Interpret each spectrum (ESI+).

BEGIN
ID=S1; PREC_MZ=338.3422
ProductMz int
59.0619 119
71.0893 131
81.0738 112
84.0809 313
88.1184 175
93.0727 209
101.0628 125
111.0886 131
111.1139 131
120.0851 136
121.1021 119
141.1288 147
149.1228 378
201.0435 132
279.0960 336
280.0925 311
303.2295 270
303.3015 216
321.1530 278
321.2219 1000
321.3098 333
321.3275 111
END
Fragments with one fitting formula: 121.1021 C9H13+, 84.0809 C5H10N+. Possible markers: 84.0809 (lysine or pipecolate immonium). No formula scored well. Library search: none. tR 83 s.

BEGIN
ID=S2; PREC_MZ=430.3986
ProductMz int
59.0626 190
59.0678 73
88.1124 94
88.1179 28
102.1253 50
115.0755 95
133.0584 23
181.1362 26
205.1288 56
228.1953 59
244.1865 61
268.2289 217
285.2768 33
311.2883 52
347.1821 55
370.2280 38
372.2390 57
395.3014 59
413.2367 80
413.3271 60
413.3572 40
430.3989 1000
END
Fragments with one fitting formula: 88.1124 C5H14N+. No formula scored well. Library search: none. tR 86 s.

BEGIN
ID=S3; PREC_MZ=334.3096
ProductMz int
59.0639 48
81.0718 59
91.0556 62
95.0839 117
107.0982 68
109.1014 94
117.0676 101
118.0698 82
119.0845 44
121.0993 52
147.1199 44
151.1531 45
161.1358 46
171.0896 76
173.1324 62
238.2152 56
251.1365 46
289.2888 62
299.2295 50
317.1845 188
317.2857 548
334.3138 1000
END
Mass differences fit CH3NO to 289.2888. Fragments with one fitting formula: 109.1014 C8H13+. No formula scored well. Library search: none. tR 93 s.

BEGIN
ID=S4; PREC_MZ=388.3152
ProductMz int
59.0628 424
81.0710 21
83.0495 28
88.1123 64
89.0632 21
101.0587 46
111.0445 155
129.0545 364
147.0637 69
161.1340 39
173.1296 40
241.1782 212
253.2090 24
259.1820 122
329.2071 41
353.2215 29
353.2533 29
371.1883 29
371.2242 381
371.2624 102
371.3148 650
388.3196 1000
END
Fragments with one fitting formula: 111.0445 C6H7O2+, 88.1123 C5H14N+. No formula scored well. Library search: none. tR 94 s.

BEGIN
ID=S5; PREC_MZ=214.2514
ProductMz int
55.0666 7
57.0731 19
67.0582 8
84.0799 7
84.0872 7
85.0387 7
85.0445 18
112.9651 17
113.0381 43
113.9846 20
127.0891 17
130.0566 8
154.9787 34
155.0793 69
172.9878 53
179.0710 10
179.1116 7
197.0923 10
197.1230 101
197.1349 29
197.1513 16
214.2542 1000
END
Tentative composition C14H32N+. tR 98 s.

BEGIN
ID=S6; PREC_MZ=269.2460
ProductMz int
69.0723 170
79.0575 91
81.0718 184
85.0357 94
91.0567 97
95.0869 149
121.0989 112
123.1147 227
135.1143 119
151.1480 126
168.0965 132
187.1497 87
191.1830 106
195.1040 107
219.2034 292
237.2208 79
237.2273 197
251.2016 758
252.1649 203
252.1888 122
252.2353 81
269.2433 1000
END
Mass differences fit CH4O to 237.2208. Fragments with one fitting formula: 151.1480 C11H19+. No formula scored well. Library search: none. tR 98 s.

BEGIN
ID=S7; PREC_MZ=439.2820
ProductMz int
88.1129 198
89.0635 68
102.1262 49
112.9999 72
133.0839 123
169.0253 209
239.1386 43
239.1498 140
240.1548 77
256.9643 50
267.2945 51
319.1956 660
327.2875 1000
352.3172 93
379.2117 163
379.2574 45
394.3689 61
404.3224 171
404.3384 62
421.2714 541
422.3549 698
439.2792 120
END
Tentative composition C21H44O7P+. tR 108 s.

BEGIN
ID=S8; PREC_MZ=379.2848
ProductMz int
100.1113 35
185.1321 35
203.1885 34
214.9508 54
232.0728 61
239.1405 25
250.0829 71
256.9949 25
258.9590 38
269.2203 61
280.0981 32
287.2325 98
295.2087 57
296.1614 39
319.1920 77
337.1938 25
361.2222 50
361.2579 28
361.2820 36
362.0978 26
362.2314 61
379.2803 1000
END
Fragments with one fitting formula: 100.1113 C6H14N+. No formula scored well. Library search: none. tR 130 s.

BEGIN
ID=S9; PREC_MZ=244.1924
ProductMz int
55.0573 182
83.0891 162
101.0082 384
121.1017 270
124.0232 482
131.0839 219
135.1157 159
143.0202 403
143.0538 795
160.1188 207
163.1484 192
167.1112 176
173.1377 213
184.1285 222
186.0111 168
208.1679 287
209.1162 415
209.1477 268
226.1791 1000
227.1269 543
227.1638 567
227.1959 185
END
No formula scored well. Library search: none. tR 132 s.

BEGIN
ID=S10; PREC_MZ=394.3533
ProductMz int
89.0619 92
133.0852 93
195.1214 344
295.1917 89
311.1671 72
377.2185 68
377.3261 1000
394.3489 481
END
Tentative composition C21H48NO5+. The call may need more than this one scan. tR 133 s.
Annotated peaks: 394.3489 = C21H48NO5+ precursor | 377.3261 = C21H45O5+ (NH3 lost) | 195.1214 = C8H19O5+

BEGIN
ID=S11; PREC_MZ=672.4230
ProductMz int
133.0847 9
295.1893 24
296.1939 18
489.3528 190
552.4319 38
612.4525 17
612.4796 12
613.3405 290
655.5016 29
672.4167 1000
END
Tentative composition C33H64NNaO9P+. tR 134 s.

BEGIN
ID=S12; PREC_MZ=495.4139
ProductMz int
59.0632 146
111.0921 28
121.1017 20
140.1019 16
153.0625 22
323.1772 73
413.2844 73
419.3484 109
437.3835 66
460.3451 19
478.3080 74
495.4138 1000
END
Fragments with one fitting formula: 121.1017 C9H13+, 111.0921 C6H11N2+. No formula scored well. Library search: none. tR 144 s.

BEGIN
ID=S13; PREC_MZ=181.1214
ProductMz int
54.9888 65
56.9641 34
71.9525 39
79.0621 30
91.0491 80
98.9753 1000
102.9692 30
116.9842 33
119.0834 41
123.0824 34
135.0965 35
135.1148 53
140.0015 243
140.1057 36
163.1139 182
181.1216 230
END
Tentative composition C11H17O2+. The call may need more than this one scan. Much of the strong signal is not assigned to this ion. tR 145 s.

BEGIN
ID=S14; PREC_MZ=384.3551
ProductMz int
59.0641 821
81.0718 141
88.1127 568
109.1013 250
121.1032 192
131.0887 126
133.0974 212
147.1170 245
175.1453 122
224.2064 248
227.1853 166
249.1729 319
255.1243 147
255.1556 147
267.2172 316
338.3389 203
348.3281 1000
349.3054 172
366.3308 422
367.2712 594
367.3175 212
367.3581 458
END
Fragments with one fitting formula: 147.1170 C11H15+, 109.1013 C8H13+, 88.1127 C5H14N+. No formula scored well. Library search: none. tR 148 s.

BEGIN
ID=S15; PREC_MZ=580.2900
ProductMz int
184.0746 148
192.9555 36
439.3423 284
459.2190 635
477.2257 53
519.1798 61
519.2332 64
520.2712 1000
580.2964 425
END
Mass differences fit C2H4O2 to 520.2712. Formula candidates: C28H47NNaO8S+, score 0.16. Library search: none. tR 149 s.

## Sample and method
Species: Homo sapiens
Sample: material: cultured cells; genotype: ACADM knockdown (shACADM6); strain: GSC 8-11
Title: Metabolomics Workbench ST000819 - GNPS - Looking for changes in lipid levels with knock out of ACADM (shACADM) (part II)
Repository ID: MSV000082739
